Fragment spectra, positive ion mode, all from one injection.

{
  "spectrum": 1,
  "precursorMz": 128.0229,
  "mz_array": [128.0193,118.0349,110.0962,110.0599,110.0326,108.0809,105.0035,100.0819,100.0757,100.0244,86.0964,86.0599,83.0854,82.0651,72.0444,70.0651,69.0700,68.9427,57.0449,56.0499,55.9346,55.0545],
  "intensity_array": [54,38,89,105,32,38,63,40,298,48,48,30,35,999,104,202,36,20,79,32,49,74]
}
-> Unknown. RT 2.7 min.

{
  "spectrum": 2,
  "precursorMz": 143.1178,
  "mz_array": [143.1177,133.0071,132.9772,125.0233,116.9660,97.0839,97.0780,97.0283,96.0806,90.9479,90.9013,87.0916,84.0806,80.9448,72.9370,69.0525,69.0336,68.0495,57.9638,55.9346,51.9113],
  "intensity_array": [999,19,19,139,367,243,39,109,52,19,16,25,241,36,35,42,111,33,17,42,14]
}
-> Composition C7H15N2O+; not identified further. This scan alone may not settle the call. RT 2.7 min.

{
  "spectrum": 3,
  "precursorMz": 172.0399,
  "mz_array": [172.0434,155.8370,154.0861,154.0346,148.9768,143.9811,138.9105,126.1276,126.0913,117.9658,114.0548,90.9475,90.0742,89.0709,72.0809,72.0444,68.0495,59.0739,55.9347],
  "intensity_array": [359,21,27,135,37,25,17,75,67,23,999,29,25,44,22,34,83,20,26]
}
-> Best ion formula, uncertain: C5H11NNaO2S+. This scan alone may not settle the call. Confidence 0.72. RT 2.7 min.
Peak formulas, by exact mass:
- 114.0548 C5H8NO2+ (H3NaS lost)
- 68.0495 C4H6N+

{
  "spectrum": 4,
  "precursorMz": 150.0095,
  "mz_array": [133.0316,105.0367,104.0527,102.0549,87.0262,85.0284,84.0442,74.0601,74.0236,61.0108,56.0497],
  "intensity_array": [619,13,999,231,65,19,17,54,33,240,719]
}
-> Unknown. RT 2.7 min.

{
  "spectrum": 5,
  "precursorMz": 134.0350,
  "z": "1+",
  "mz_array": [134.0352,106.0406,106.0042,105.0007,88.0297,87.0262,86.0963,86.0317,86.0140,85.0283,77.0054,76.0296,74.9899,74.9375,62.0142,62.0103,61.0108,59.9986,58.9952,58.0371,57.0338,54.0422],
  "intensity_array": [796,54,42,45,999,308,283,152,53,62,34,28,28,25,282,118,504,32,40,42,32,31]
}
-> Neutral losses: CH2O2 to 88.0297, CH4S to 86.0317. Fragments with one fitting formula: 85.0283 C4H5O2+. RT 2.7 min.

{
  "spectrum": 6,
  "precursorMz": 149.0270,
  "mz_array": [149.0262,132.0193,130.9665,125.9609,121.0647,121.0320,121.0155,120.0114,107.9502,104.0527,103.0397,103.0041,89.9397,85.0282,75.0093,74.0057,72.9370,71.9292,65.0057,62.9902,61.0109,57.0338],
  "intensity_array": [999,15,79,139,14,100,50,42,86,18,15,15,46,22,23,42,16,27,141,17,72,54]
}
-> Ion C5H9O3S+, likely [M+H]+ of C5H8O3S; structure open. RT 2.7 min.

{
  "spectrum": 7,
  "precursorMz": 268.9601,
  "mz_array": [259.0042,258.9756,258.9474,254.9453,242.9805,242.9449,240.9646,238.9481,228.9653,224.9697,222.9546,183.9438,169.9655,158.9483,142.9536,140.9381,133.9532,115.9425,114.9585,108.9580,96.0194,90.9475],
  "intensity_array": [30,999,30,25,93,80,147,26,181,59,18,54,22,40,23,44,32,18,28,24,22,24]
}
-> Likely inorganic or metal-containing ion. Confidence 0.80. RT 2.7 min.

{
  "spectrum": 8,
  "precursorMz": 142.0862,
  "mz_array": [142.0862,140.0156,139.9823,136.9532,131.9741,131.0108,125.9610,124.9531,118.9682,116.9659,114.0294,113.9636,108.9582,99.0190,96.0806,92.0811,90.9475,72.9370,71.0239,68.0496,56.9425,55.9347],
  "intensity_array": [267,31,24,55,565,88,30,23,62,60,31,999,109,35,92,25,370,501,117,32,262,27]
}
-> Best ion formula, uncertain: C7H12NO2+. Much of the strong signal is not assigned to this ion. RT 2.7 min.

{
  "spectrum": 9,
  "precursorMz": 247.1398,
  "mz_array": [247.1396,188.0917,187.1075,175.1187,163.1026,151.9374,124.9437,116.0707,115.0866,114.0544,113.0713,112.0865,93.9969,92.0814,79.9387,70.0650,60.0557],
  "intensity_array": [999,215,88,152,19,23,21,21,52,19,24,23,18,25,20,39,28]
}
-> Ion C9H19N4O4+, likely [M+H]+ of C9H18N4O4; structure open. Confidence 0.87. RT 2.8 min.
Possible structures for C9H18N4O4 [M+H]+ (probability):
- CC(O)C(=O)NC(CCCNC(=N)N)C(=O)O (in silico) (19%)
- none of these (81%)
Peak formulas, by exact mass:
- 247.1396 C9H19N4O4+ precursor
- 188.0917 C8H14NO4+ (CH5N3 lost)
- 187.1075 C8H15N2O3+ (CH4N2O lost)
- 175.1187 C6H15N4O2+ (C3H4O2 lost)
- 116.0707 C5H10NO2+
- 115.0866 C5H11N2O+
- 114.0544 C5H8NO2+
- 113.0713 C5H9N2O+
- 112.0865 C5H10N3+
- 70.0650 C4H8N+

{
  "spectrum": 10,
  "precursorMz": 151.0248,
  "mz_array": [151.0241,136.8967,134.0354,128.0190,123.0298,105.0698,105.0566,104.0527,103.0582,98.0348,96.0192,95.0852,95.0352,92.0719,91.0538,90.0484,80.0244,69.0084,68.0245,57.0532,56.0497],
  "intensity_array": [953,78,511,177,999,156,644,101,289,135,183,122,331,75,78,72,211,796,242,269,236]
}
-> Best ion formula, uncertain: C5H3N4O2+. Confidence 0.87. RT 2.8 min.
Possible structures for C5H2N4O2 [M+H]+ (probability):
- purine-2,6-dione, O=C1N=C2N=CN=C2C(=O)N1 (10%)
- 4H-pyrazolo[4,3-d]pyrimidine-3,5-dione, O=C1N=Nc2cnc(=O)[nH]c21 (5%)
- c1nc2[nH]c3nc(c-2n1)OO3 (4%)
- none of these (81%)
Peak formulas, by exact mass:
- 151.0241 C5H3N4O2+ precursor
- 123.0298 C4H3N4O+ (CO lost)
- 96.0192 C3H2N3O+ (C2HNO lost)
- 80.0244 C3H2N3+ (C2HNO2 lost)
- 69.0084 C2HN2O+ (C3H2N2O lost)

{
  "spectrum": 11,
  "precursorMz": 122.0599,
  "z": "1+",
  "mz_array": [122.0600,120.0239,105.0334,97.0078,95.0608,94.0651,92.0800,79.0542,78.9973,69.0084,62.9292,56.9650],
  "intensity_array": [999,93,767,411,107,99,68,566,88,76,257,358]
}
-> Tentatively Benzamide, NC(=O)c1ccccc1 or a related isomer (C7H7NO, [M+H]+). Class: Benzene and substituted derivatives. Confidence 0.63. RT 2.8 min.
Possible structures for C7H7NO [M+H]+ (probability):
- Benzamide, NC(=O)c1ccccc1 (33%)
- 4-azatricyclo[3.3.0.02,8]oct-6-en-3-one, O=C1NC2C=CC3C1C23 (17%)
- 2-azabicyclo[2.2.2]octa-5,7-dien-3-one, O=C1NC2C=CC1C=C2 (7%)
- 5-isocyanatocyclohexa-1,3-diene, O=C=NC1C=CC=CC1 (3%)
- none of these (40%)
Peak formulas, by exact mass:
- 122.0600 C7H8NO+ precursor
- 105.0334 C7H5O+ (NH3 lost)
- 94.0651 C6H8N+ (CO lost)
- 79.0542 C6H7+ (HNCO lost)

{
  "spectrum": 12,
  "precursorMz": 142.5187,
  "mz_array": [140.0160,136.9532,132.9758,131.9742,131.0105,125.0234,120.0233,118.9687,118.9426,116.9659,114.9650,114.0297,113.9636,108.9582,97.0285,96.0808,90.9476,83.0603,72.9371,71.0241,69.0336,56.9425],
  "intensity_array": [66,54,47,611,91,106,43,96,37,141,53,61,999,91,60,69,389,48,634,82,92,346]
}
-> Likely inorganic or metal-containing ion. Confidence 0.80. RT 2.8 min.

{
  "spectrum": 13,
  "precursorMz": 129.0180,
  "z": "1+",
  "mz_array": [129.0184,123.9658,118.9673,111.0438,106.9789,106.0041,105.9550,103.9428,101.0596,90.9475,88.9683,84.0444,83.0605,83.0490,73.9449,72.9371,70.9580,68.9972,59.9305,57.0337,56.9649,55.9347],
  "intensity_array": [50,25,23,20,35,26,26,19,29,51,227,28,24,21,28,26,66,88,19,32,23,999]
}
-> Likely inorganic or metal-containing ion. Confidence 0.80. RT 2.8 min.

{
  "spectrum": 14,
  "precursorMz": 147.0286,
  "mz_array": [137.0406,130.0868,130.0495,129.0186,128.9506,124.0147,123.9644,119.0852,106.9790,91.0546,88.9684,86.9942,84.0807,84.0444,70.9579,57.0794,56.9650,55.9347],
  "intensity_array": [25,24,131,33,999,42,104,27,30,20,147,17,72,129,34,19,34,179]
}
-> Likely inorganic or metal-containing ion. Confidence 0.80. RT 2.8 min.

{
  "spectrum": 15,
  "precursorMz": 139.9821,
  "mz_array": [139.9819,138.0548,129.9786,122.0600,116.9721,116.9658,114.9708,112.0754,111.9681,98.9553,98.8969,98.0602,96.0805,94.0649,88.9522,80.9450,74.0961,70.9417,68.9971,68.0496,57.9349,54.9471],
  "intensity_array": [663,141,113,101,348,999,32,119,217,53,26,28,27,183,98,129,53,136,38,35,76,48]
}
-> Likely inorganic or metal-containing ion. Confidence 0.80. RT 2.9 min.

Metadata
Organism: Homo sapiens
Method: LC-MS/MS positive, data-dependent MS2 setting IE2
Material: plasma (reference material SRM 1950)
Study: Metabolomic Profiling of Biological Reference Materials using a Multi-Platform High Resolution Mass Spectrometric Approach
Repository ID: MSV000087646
